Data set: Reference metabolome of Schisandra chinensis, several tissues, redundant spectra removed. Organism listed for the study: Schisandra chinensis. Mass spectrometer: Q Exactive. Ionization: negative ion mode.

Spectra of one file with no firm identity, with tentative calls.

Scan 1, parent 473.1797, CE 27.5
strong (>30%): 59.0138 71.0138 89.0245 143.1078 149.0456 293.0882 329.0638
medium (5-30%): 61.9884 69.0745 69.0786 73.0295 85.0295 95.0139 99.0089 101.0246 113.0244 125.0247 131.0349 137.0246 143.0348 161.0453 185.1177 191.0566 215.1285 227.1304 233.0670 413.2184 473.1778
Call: Tentative formulas, best first: C18H34O12P- 0.76. Under C18H34O12P-: assigned ions: 329.0638 C10H18O10P-, 293.0882 C11H17O9-, 233.0670 C9H13O7-, 215.1285 C11H19O4-, 191.0566 C7H11O6-, 185.1177 C10H17O3-, 161.0453 C6H9O5-, 149.0456 C5H9O5-, 143.1078 C8H15O2-, 143.0348 C6H7O4-, 137.0246 C7H5O3-, 131.0349 C5H7O4-, 125.0247 C6H5O3-, 113.0244 C5H5O3-, 101.0246 C4H5O3-, 99.0089 C4H3O3-, 95.0139 C5H3O2-, 89.0245 C3H5O3-, 85.0295 C4H5O2-, 73.0295 C3H5O2-, 71.0138 C3H3O2-, 59.0138 C2H3O2-. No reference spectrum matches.

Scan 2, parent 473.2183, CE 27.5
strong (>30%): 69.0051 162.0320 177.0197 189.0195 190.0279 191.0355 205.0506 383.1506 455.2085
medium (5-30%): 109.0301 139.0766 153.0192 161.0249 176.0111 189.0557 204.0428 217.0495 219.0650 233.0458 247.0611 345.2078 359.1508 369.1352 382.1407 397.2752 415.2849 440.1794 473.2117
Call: Best ion formula, uncertain: C26H33O8-. Estimated probability 0.86.
Peak formulas, by exact mass: 455.2085 C26H31O7- (H2O lost); 383.1506 C22H23O6- (C4H10O2 lost); 369.1352 C21H21O6-; 359.1508 C20H23O6-; 345.2078 C21H29O4-; 247.0611 C13H11O5-; 233.0458 C12H9O5-; 205.0506 C11H9O4-; 204.0428 C11H8O4-•; 191.0355 C10H7O4-; 190.0279 C10H6O4-•; 189.0557 C11H9O3-; 177.0197 C9H5O4-; 162.0320 C9H6O3-•; 161.0249 C9H5O3-; 153.0192 C7H5O4-; 139.0766 C8H11O2-; 109.0301 C6H5O2-

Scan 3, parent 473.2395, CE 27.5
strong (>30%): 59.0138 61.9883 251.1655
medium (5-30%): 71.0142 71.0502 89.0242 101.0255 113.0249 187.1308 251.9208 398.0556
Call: Best ion formula, uncertain: C23H37O10-. Estimated probability 0.83.
Peak formulas, by exact mass: 251.1655 C15H23O3-; 113.0249 C5H5O3-; 101.0255 C4H5O3-; 89.0242 C3H5O3-; 71.0502 C4H7O-; 71.0142 C3H3O2-; 59.0138 C2H3O2-

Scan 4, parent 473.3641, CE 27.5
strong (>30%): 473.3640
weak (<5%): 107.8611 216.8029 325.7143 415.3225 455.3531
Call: Ion C30H49O4-, likely [M-H]- of C30H50O4; structure open. Estimated probability 0.81.
Peak formulas, by exact mass: 473.3640 C30H49O4- precursor; 455.3531 C30H47O3- (H2O lost); 415.3225 C27H43O3- (C3H6O lost)
Chance of each structure for C30H50O4 [M-H]-: Leucotylic acid, CC(C)(O)C1CCC2(C)C1C(O)CC1(C)C2CCC2C3(C)CCCC(C)(C(=O)O)C3CCC21C: 7%; Cucurbalsaminol A, CC(CC=CC(C)(C)O)C1CCC2(C)C3C(O)C=C4C(CCC(O)C4(C)C)C3(C)CC(O)C12C: 5%; none of these: 88%

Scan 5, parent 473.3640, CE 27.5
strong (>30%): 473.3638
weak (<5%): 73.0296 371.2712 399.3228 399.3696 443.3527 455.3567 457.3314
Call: Ion formula C30H49O4-; adduct and structure open.

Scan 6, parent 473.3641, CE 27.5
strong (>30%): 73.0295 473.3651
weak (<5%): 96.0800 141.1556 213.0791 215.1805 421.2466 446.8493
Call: Ion C30H49O4-, likely [M-H]- of C30H50O4; structure open. Estimated probability 0.74.
Peak formulas, by exact mass: 473.3651 C30H49O4- precursor; 73.0295 C3H5O2-

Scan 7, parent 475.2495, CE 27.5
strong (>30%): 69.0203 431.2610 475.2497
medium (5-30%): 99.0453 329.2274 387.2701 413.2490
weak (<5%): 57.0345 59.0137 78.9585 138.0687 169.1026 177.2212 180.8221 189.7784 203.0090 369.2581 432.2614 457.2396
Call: Best ion formula, uncertain: C30H35O5-. Estimated probability 0.73.
Peak formulas, by exact mass: 475.2497 C30H35O5- precursor; 457.2396 C30H33O4- (H2O lost); 431.2610 C29H35O3- (CO2 lost); 413.2490 C29H33O2- (CH2O3 lost); 387.2701 C28H35O- (C2O4 lost); 329.2274 C25H29-; 169.1026 C13H13-; 99.0453 C5H7O2-; 59.0137 C2H3O2-; 57.0345 C3H5O-

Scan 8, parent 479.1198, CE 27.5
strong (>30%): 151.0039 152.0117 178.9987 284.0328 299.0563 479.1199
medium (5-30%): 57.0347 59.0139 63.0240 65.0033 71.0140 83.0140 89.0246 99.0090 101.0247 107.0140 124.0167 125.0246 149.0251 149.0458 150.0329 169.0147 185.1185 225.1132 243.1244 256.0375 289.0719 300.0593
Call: [M-H]- of C22H24O12; a weak lead is COc1cc(C2Oc3cc(O)cc(O)c3C(=O)C2OC2OC(CO)C(O)C(O)C2O)ccc1O or something close to it. Estimated probability 0.52.
Peak formulas, by exact mass: 479.1199 C22H23O12- precursor; 299.0563 C16H11O6-; 289.0719 C15H13O6-; 284.0328 C15H8O6-•; 225.1132 C12H17O4-; 185.1185 C10H17O3-; 169.0147 C7H5O5-; 152.0117 C7H4O4-•; 149.0458 C5H9O5-; 149.0251 C8H5O3-; 125.0246 C6H5O3-; 124.0167 C6H4O3-•; 101.0247 C4H5O3-; 99.0090 C4H3O3-; 89.0246 C3H5O3-; 83.0140 C4H3O2-; 71.0140 C3H3O2-; 65.0033 C4HO-; 63.0240 C5H3-; 59.0139 C2H3O2-; 57.0347 C3H5O-
Chance of each structure for C22H24O12 [M-H]-: COc1cc(C2Oc3cc(O)cc(O)c3C(=O)C2OC2OC(CO)C(O)C(O)C2O)ccc1O: 39%; none of these: 61%

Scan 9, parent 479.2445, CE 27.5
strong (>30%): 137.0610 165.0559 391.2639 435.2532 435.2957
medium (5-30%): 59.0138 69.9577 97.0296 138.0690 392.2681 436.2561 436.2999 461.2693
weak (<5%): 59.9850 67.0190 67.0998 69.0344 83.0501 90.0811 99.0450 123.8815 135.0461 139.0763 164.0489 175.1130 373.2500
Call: Best ion formula, uncertain: C29H35O6-. Estimated probability 0.69.
Peak formulas, by exact mass: 391.2639 C27H35O2- (C2O4 lost); 165.0559 C9H9O3-; 139.0763 C8H11O2-; 138.0690 C8H10O2-•; 137.0610 C8H9O2-; 97.0296 C5H5O2-; 69.0344 C4H5O-; 59.0138 C2H3O2-

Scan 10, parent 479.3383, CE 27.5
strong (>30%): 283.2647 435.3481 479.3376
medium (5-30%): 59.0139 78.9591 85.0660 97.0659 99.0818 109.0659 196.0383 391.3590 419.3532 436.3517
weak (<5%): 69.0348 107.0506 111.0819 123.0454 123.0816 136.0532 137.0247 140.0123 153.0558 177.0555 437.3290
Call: Ion C28H47O6-, likely [M-H]- of C28H48O6; structure open. Estimated probability 0.78.
Peak formulas, by exact mass: 479.3376 C28H47O6- precursor; 435.3481 C27H47O4- (CO2 lost); 391.3590 C26H47O2- (C2O4 lost); 283.2647 C18H35O2-; 123.0454 C7H7O2-; 109.0659 C7H9O-; 99.0818 C6H11O-; 97.0659 C6H9O-; 85.0660 C5H9O-; 59.0139 C2H3O2-
Chance of each structure for C28H48O6 [M-H]-: CCCCCCCCCCCCCCCC(O)CC1CC(O)CC2(CC3OC(=O)C=CC3O2)O1: 13%; CC1C=C(CCCCCCCCCCCCC(O)C2CCC(C3CCC(C(C)O)O3)O2)C(=O)O1: 4%; none of these: 83%

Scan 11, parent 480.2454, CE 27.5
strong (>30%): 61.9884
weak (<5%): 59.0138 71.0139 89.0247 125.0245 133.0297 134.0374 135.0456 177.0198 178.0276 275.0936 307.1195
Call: Tentative formulas, best first: C21H38NO11- 0.90. Under C21H38NO11-: fragments: 125.0245 C6H5O3-, 59.0138 C2H3O2-. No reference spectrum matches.

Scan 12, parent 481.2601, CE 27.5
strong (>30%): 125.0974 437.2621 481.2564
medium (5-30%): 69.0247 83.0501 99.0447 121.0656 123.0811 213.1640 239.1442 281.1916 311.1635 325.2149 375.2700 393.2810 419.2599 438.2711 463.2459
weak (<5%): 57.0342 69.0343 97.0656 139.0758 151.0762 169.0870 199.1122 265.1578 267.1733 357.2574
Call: Low-mass fragments fit 125.0974 C8H13O-, 121.0656 C8H9O-, 83.0501 C5H7O-. No formula scored well. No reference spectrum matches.

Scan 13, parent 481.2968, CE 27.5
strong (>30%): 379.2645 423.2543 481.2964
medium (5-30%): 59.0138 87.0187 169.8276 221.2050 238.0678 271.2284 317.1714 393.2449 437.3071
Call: Mass differences fit CO2 to 437.3071. Tentative formulas, best first: C30H41O5- 0.63. If right, neutral C30H42O5, [M-H]-. Under C30H41O5-: fragment formulas: 437.3071 C29H41O3-, 423.2543 C27H35O4-, 393.2449 C26H33O3-, 379.2645 C26H35O2-, 271.2284 C16H31O3-, 59.0138 C2H3O2-. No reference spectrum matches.

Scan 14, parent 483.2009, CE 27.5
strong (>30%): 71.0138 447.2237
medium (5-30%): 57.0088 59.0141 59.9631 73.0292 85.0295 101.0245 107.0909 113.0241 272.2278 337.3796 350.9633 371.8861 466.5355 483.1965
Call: Likely CC1(C)C2CCC(COC3OC(COC4OCC(O)(CO)C4O)C(O)C(O)C3O)C1C2 or a close isomer (C21H36O10, [M+Cl]-). Estimated probability 0.72.
Peak formulas, by exact mass: 483.1965 C21H36ClO10- precursor; 447.2237 C21H35O10- (HCl lost); 113.0241 C5H5O3-; 101.0245 C4H5O3-; 85.0295 C4H5O2-; 73.0292 C3H5O2-; 71.0138 C3H3O2-; 59.0141 C2H3O2-
Chance of each structure for C21H36O10 [M+Cl]-: CC1(C)C2CCC(COC3OC(COC4OCC(O)(CO)C4O)C(O)C(O)C3O)C1C2: 72%; none of these: 28%

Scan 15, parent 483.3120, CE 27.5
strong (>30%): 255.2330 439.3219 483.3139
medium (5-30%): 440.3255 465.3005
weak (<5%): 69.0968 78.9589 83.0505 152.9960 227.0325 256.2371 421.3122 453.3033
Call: Mass differences fit CO2 to 439.3219. Tentative formulas, best first: C30H43O5- 0.94. Under C30H43O5-: fragments: 465.3005 C30H41O4-, 439.3219 C29H43O3-, 421.3122 C29H41O2-, 255.2330 C16H31O2-, 83.0505 C5H7O-. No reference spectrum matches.
